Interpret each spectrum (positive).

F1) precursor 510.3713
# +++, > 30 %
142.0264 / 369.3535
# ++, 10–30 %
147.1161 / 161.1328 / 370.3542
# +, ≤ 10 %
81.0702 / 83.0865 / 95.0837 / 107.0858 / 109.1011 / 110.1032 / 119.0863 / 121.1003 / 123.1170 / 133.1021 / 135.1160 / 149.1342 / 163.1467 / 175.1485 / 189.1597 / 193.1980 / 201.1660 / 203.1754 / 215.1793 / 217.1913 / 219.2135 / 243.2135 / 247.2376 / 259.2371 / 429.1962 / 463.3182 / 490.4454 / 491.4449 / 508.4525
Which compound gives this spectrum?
[M+H]+ of C29H52NO4P; probably CC(C)CCCC(C)C1CCC2C3CC=C4CC(OP(=O)(O)OCCN)CCC4(C)C3CCC12C or a near isomer. (p = 0.73). Retention 6.5 min.
Fragment ions: 107.0858 C8H11+; 109.1011 C8H13+; 119.0863 C9H11+; 123.1170 C9H15+; 133.1021 C10H13+; 142.0264 C2H9NO4P+; 147.1161 C11H15+; 161.1328 C12H17+; 175.1485 C13H19+; 369.3535 C27H45+
Candidates for C29H52NO4P [M+H]+, with the chance of each: CC(C)CCCC(C)C1CCC2C3CC=C4CC(OP(=O)(O)OCCN)CCC4(C)C3CCC12C (0.34); none of these (0.66)

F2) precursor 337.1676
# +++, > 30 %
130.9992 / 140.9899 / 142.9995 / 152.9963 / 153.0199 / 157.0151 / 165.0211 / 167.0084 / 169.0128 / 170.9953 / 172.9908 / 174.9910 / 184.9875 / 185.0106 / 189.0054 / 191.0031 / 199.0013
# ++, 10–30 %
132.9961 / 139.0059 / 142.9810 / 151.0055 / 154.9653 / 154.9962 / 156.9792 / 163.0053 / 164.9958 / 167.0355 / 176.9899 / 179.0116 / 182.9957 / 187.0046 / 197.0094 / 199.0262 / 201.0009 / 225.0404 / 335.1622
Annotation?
Reads as metal adduct ion. (p = 0.71). Retention 6.6 min.

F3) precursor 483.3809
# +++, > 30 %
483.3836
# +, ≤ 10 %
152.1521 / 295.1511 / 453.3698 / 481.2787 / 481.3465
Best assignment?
Best ion formula, uncertain: C30H52NaO3+. Retention 6.6 min.

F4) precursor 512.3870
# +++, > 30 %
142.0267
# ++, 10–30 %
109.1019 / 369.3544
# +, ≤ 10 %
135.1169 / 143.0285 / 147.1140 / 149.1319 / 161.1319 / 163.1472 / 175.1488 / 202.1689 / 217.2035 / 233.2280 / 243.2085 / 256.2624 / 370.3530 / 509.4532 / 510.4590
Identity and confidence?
C29H55NO4P+; most likely C29H54NO4P as [M+H]+. No structure assigned. Likely class: Steroids and steroid derivatives. (p = 0.78). Retention 6.7 min.
Fragment ions: 109.1019 C8H13+; 135.1169 C10H15+; 142.0267 C2H9NO4P+; 149.1319 C11H17+; 161.1319 C12H17+; 175.1488 C13H19+
Candidates for C29H54NO4P [M+H]+, with the chance of each: CC(C)CCCC(C)C1CCC2C3CCC4CC(OP(=O)(O)OCCN)CCC4(C)C3CCC12C (in silico) (0.16); none of these (0.84)

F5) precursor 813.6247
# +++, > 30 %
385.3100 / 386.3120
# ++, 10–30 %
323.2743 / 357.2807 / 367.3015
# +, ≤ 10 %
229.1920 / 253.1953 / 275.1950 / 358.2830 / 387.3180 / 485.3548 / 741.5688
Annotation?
Best ion formula, uncertain: C50H85O8+. Likely class: Steroids and steroid derivatives. (p = 0.67). Retention 6.8 min.
Fragment ions: 253.1953 C19H25+; 323.2743 C24H35+; 357.2807 C24H37O2+; 367.3015 C26H39O+; 385.3100 C26H41O2+; 741.5688 C46H77O7+ (C4H8O lost)

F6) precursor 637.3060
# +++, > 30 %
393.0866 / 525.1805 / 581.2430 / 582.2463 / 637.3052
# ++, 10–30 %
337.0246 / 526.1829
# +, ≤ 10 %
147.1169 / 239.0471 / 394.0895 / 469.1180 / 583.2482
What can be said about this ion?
Best ion formula, uncertain: C33H51O8P2+. (p = 0.58). Retention 6.8 min.
Fragment ions: 147.1169 C11H15+; 337.0246 C11H15O8P2+; 393.0866 C15H23O8P2+; 469.1180 C21H27O8P2+; 525.1805 C25H35O8P2+; 581.2430 C29H43O8P2+ (C4H8 lost); 637.3052 C33H51O8P2+ precursor
Candidates for C33H50O8P2 [M+H]+, with the chance of each: CC(C)(C)c1ccc(OP2(=O)OCC3(CO2)COP(=O)(Oc2ccc(C(C)(C)C)cc2C(C)(C)C)OC3)c(C(C)(C)C)c1 (0.47); none of these (0.53)

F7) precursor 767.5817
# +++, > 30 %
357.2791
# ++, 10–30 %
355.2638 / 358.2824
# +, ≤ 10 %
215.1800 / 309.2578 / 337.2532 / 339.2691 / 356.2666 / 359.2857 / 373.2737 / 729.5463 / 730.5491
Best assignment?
Tentatively CC(CCC(=O)OC1CCC2(C)C(CCC3C2CC(O)C2(C)C(C(C)CCC(=O)O)CCC32)C1)C1CCC2C3CCC4CC(O)CCC4(C)C3CC(O)C12C or a related isomer (C48H78O7, [M+H]+). Likely class: Steroids and steroid derivatives. (p = 0.52). Retention 7.2 min.
Fragment ions: 309.2578 C23H33+; 337.2532 C24H33O+; 339.2691 C24H35O+; 355.2638 C24H35O2+; 357.2791 C24H37O2+; 373.2737 C24H37O3+
Candidates for C48H78O7 [M+H]+, with the chance of each: CC(CCC(=O)OC1CCC2(C)C(C1)CC(O)C1C2CCC2(C)C(C(C)CCC(=O)O)CCC12)C1CCC2C3C(O)CC4CC(O)CCC4(C)C3CCC12C (0.12); CC(CCC(=O)OC1CCC2(C)C(CCC3C2CC(O)C2(C)C(C(C)CCC(=O)O)CCC32)C1)C1CCC2C3CCC4CC(O)CCC4(C)C3CC(O)C12C (0.08); CC(CCC(=O)O)C1CCC2C3C(O)CC4CC(OC(=O)CCC(C)C5CCC6C7CCC8CC(O)CCC8(C)C7CC(O)C56C)CCC4(C)C3CCC12C (0.03); CC(CCC(=O)OC1CCC2(C)C(C1)CC(O)C1C2CCC2(C)C(C(C)CCC(=O)O)CCC12)C1CCC2C3CC(O)C4CC(O)CCC4(C)C3CCC12C (0.03); CC(CCC(=O)OC1CC2CC(O)CCC2(C)C2CCC3(C)C(C(C)CCC(=O)O)CCC3C12)C1CCC2C3C(O)CC4CC(O)CCC4(C)C3CCC12C (0.03); none of these (0.71)

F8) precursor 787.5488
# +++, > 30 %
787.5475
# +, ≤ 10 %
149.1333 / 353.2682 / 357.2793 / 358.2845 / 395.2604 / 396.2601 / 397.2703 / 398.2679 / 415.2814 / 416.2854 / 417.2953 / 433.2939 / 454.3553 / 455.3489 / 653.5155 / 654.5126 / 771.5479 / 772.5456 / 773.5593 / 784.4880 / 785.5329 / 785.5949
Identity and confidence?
Best ion formula, uncertain: C48H76NaO7+. Another ion of the same compound would help confirm this. Retention 7.3 min.

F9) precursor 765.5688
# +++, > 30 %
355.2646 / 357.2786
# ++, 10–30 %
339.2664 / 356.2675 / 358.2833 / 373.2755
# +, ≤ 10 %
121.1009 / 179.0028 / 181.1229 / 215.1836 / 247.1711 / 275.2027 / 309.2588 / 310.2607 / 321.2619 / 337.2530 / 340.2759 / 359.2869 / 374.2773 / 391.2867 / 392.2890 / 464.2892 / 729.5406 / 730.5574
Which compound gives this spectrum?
C48H77O7+; most likely C48H76O7 as [M+H]+. No structure assigned. This scan alone may not settle the call. (p = 0.70). Retention 7.3 min.
Fragment ions: 309.2588 C23H33+; 355.2646 C24H35O2+; 357.2786 C24H37O2+; 373.2755 C24H37O3+
Candidates, with the chance of each: CC(CCC(=O)OC1CCC2(C)C(C1)CC(O)C1C2CCC2(C)C(C(C)CCC(=O)O)CCC12)C1CCC2C3C(=O)CC4CC(O)CCC4(C)C3CCC12C as [M+H]+ (0.16); CC(CCC(=O)O)C1CCC2C3C(O)CC4CC(OC(=O)CCC(C)C5CCC6C7C(O)CC8CC(O)CCC8(C)C7CC(O)C56C)CCC4(C)C3CCC12C as [M+H-H2O]+ (0.06); none of these (0.78)

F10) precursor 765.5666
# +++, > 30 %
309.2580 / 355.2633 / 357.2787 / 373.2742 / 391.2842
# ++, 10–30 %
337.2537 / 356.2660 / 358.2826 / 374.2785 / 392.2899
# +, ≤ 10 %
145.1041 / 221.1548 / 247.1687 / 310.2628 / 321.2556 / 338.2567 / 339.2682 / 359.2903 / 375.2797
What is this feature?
Best ion formula, uncertain: C48H77O7+. (p = 0.76). Retention 7.4 min.
Fragment ions: 247.1687 C16H23O2+; 309.2580 C23H33+; 337.2537 C24H33O+; 339.2682 C24H35O+; 355.2633 C24H35O2+; 357.2787 C24H37O2+; 373.2742 C24H37O3+; 391.2842 C24H39O4+

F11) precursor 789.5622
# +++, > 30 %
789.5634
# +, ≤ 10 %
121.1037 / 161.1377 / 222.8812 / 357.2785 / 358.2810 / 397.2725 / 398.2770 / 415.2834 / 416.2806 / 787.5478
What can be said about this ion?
Best ion formula, uncertain: C48H78NaO7+. Retention 7.4 min.

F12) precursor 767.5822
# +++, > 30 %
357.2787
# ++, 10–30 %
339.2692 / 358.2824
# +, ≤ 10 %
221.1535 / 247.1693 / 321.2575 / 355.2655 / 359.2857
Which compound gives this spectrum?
Tentatively CC(CCC(=O)OC1CCC2(C)C(CCC3C2CC(O)C2(C)C(C(C)CCC(=O)O)CCC32)C1)C1CCC2C3CCC4CC(O)CCC4(C)C3CC(O)C12C or a related isomer (C48H78O7, [M+H]+). Likely class: Steroids and steroid derivatives. (p = 0.52). Retention 7.4 min.
Fragment ions: 339.2692 C24H35O+; 357.2787 C24H37O2+
Candidates for C48H78O7 [M+H]+, with the chance of each: CC(CCC(=O)OC1CCC2(C)C(C1)CC(O)C1C2CCC2(C)C(C(C)CCC(=O)O)CCC12)C1CCC2C3C(O)CC4CC(O)CCC4(C)C3CCC12C (0.12); CC(CCC(=O)OC1CCC2(C)C(CCC3C2CC(O)C2(C)C(C(C)CCC(=O)O)CCC32)C1)C1CCC2C3CCC4CC(O)CCC4(C)C3CC(O)C12C (0.08); CC(CCC(=O)O)C1CCC2C3C(O)CC4CC(OC(=O)CCC(C)C5CCC6C7CCC8CC(O)CCC8(C)C7CC(O)C56C)CCC4(C)C3CCC12C (0.03); CC(CCC(=O)OC1CCC2(C)C(C1)CC(O)C1C2CCC2(C)C(C(C)CCC(=O)O)CCC12)C1CCC2C3CC(O)C4CC(O)CCC4(C)C3CCC12C (0.03); CC(CCC(=O)OC1CC2CC(O)CCC2(C)C2CCC3(C)C(C(C)CCC(=O)O)CCC3C12)C1CCC2C3C(O)CC4CC(O)CCC4(C)C3CCC12C (0.03); none of these (0.71)

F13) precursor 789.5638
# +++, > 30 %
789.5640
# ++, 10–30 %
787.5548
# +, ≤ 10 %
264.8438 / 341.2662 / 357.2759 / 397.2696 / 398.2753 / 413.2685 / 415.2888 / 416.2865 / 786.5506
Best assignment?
Best ion formula, uncertain: C48H78NaO7+. Retention 7.4 min.

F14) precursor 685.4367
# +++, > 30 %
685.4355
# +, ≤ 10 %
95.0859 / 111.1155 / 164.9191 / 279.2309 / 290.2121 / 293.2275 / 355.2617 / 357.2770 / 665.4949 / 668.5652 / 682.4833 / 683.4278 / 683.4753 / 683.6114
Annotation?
Composition C42H63NaO4P+; not identified further. Another ion of the same compound would help confirm this. Retention 7.6 min.

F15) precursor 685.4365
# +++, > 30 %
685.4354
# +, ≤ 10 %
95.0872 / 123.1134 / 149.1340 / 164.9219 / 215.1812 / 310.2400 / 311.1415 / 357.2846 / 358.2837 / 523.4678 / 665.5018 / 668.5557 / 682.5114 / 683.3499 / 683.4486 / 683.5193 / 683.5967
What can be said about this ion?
Composition C42H63NaO4P+; not identified further. Another ion of the same compound would help confirm this. Retention 7.6 min.

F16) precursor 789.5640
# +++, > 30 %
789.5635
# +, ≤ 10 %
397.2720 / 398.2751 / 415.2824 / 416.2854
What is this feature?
[M+Na]+ of C48H78O7; probably CC(CCC(=O)O)C1CCC2C3C(O)CC4CC(OC(=O)CCC(C)C5CCC6C7CCC8CC(O)CCC8(C)C7CC(O)C56C)CCC4(C)C3CCC12C or a near isomer. Likely class: Steroids and steroid derivatives. (p = 0.84). Retention 7.7 min.
Fragment ions: 397.2720 C24H38NaO3+; 415.2824 C24H40NaO4+; 789.5635 C48H78NaO7+ precursor
Candidates for C48H78O7 [M+Na]+, with the chance of each: CC(CCC(=O)O)C1CCC2C3C(O)CC4CC(OC(=O)CCC(C)C5CCC6C7CCC8CC(O)CCC8(C)C7CC(O)C56C)CCC4(C)C3CCC12C (0.18); CC(CCC(=O)OC1CCC2(C)C(CCC3C2CC(O)C2(C)C(C(C)CCC(=O)O)CCC32)C1)C1CCC2C3CCC4CC(O)CCC4(C)C3CC(O)C12C (0.10); CC(CCC(=O)OC1CCC2(C)C(C1)CC(O)C1C2CCC2(C)C(C(C)CCC(=O)O)CCC12)C1CCC2C3C(O)CC4CC(O)CCC4(C)C3CCC12C (0.07); CC(CCC(=O)OC1CC2CC(O)CCC2(C)C2CCC3(C)C(C(C)CCC(=O)O)CCC3C12)C1CCC2C3C(O)CC4CC(O)CCC4(C)C3CCC12C (0.04); CC(CCC(=O)OC1CCC2(C)C(CCC3C2CC(O)C2(C)C(C(C)CCC(=O)O)CCC32)C1)C1CCC2C3C(O)CC4CC(O)CCC4(C)C3CCC12C (0.03); none of these (0.58)
